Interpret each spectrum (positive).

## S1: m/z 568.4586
- 81.0702 <49> <C6H9+>
- 83.0858 <25> <C6H11+>
- 90.0552 <100> <C3H8NO2+>
- 93.0703 <22> <C7H9+>
- 95.0858 <54> <C7H11+>
- 97.1016 <18> <C7H13+>
- 99.0806 <13> <C6H11O+>
- 105.0702 <15> <C8H9+>
- 107.0857 <26> <C8H11+>
- 109.1014 <40> <C8H13+>
- 111.1170 <16> <C8H15+>
- 119.0859 <21> <C9H11+>
- 121.1015 <30> <C9H13+>
- 123.0808 <14> <C8H11O+>
- 123.1171 <26> <C9H15+>
- 131.0857 <14> <C10H11+>
- 133.1014 <25>
- 135.1169 <36> <C10H15+>
- 137.0968 <14> <C9H13O+>
- 137.1331 <18> <C10H17+>
- 139.1121 <13> <C9H15O+>
- 147.1173 <18> <C11H15+>
- 149.1328 <19> <C11H17+>
- 159.1174 <14> <C12H15+>
- 161.1332 <14> <C12H17+>
- 163.1485 <15> <C12H19+>
- 219.1382 <13> <C14H19O2+>
- 326.2688 <32> <C19H36NO3+>
Ion formula probably C33H62NO6+. This scan alone may not settle the call. tR 12.2 min.

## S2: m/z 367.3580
- 81.0702 <9> <C6H9+>
- 83.0858 <10> <C6H11+>
- 95.0858 <10> <C7H11+>
- 97.1014 <100> <C7H13+>
- 107.0857 <3>
- 109.1015 <12> <C8H13+>
- 111.1170 <9> <C8H15+>
- 121.1015 <3>
- 123.1172 <6> <C9H15+>
- 127.1120 <3>
- 137.1328 <4> <C10H17+>
- 141.1276 <19> <C9H17O+>
- 145.1009 <3>
- 149.1327 <4>
- 159.1175 <4>
- 165.1639 <4> <C12H21+>
- 169.1590 <3>
- 183.1747 <4>
- 223.2071 <5>
- 335.3317 <7> <C23H43O+ (loss of CH4O)>
- 367.3582 <28> <C24H47O2+ (precursor)>
C24H47O2+; most likely C24H46O2 as [M+H]+. No structure assigned. tR 12.3 min.

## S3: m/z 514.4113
- 81.0702 <70> <C6H9+>
- 83.0858 <33> <C6H11+>
- 89.0600 <29>
- 93.0701 <44> <C7H9+>
- 95.0857 <100> <C7H11+>
- 97.1013 <31> <C7H13+>
- 107.0857 <44> <C8H11+>
- 109.1014 <92> <C8H13+>
- 111.1170 <27> <C8H15+>
- 119.0859 <33> <C9H11+>
- 121.1014 <55> <C9H13+>
- 123.1171 <40> <C9H15+>
- 133.1015 <42>
- 135.1172 <42> <C10H15+>
- 137.0965 <42> <C9H13O+>
- 139.1121 <72> <C9H15O+>
- 145.1016 <24> <C11H13+>
- 147.1173 <36> <C11H15+>
- 149.1329 <37> <C11H17+>
- 151.1124 <24> <C10H15O+>
- 159.1171 <23> <C12H15+>
- 161.1328 <29> <C12H17+>
- 175.1485 <22> <C13H19+>
- 263.2016 <22> <C17H27O2+>
- 291.2333 <25>
- 415.3214 <22> <C27H43O3+ (loss of C2H13NO3)>
- 447.3492 <25>
- 465.3602 <68>
C29H56NO6+; most likely C29H52O6 as [M+NH4]+. No structure assigned. tR 11.7 min.

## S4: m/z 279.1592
- 81.0702 <8> <C6H9+>
- 87.0443 <8> <C4H7O2+>
- 95.0854 <10> <C7H11+>
- 107.0857 <8> <C8H11+>
- 109.1016 <8> <C8H13+>
- 117.0551 <17> <C5H9O3+>
- 121.1012 <8> <C9H13+>
- 131.0860 <9> <C10H11+>
- 133.1014 <8>
- 144.0659 <10>
- 145.1011 <12> <C11H13+>
- 149.0236 <100> <C8H5O3+>
- 151.0758 <8> <C9H11O2+>
- 159.0808 <9> <C11H11O+>
- 159.1169 <10> <C12H15+>
- 173.0966 <9> <C12H13O+>
- 173.1330 <11> <C13H17+>
- 187.1120 <11> <C13H15O+ (loss of C3H8O3)>
- 201.1277 <9> <C14H17O+ (loss of C2H6O3)>
- 201.1638 <8> <C15H21+ (loss of CH2O4)>
- 215.1073 <8> <C14H15O2+ (loss of C2H8O2)>
- 219.1384 <11> <C14H19O2+ (loss of C2H4O2)>
- 229.1232 <8> <C15H17O2+ (loss of CH6O2)>
- 233.1546 <9> <C15H21O2+ (loss of CH2O2)>
- 247.1335 <7> <C15H19O3+ (loss of CH4O)>
- 261.1133 <9>
- 261.1854 <8>
- 279.1588 <11> <C16H23O4+ (precursor)>
C16H23O4+; most likely C16H22O4 as [M+H]+. No structure assigned. tR 13.4 min.
Ranked candidates for C16H22O4 [M+H]+: Dibutyl phthalate, CCCCOC(=O)c1ccccc1C(=O)OCCCC 0.16; none of these 0.84

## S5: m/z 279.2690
- 81.0701 <8> <C6H9+>
- 83.0857 <4> <C6H11+>
- 93.0704 <4> <C7H9+>
- 95.0857 <10> <C7H11+>
- 97.1014 <100> <C7H13+>
- 107.0858 <5> <C8H11+>
- 109.1015 <7> <C8H13+>
- 111.1171 <60> <C8H15+>
- 119.0857 <4>
- 123.1169 <4> <C9H15+>
- 135.1172 <4>
- 144.0658 <3>
- 149.0237 <18>
- 159.1174 <3>
- 169.1591 <10> <C11H21O+>
- 173.1328 <3>
- 219.0567 <4>
- 279.2680 <21> <C19H35O+ (precursor)>
Ion formula probably C19H35O+. tR 11.7 min.

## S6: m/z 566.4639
- 81.0702 <8> <C6H9+>
- 83.0857 <5> <C6H11+>
- 85.1015 <4> <C6H13+>
- 87.0444 <7> <C4H7O2+>
- 89.0600 <15>
- 93.0701 <4> <C7H9+>
- 95.0858 <8> <C7H11+>
- 103.0391 <5> <C4H7O3+>
- 103.0757 <3>
- 107.0858 <5> <C8H11+>
- 109.1014 <6> <C8H13+>
- 119.0859 <4> <C9H11+>
- 121.1015 <5> <C9H13+>
- 123.1171 <4> <C9H15+>
- 133.0862 <10>
- 133.1016 <4>
- 135.1169 <5> <C10H15+>
- 145.1014 <3>
- 147.1172 <3>
- 149.1328 <4>
- 159.1021 <36> <C8H15O3+>
- 161.1325 <5> <C12H17+>
- 311.2952 <100> <C20H39O2+>
Ion formula probably C30H64NO8+. This spectrum alone may not be enough to confirm it. tR 12.0 min.

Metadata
Source given for the study: environmental samples
Instrument: Q Exactive
Study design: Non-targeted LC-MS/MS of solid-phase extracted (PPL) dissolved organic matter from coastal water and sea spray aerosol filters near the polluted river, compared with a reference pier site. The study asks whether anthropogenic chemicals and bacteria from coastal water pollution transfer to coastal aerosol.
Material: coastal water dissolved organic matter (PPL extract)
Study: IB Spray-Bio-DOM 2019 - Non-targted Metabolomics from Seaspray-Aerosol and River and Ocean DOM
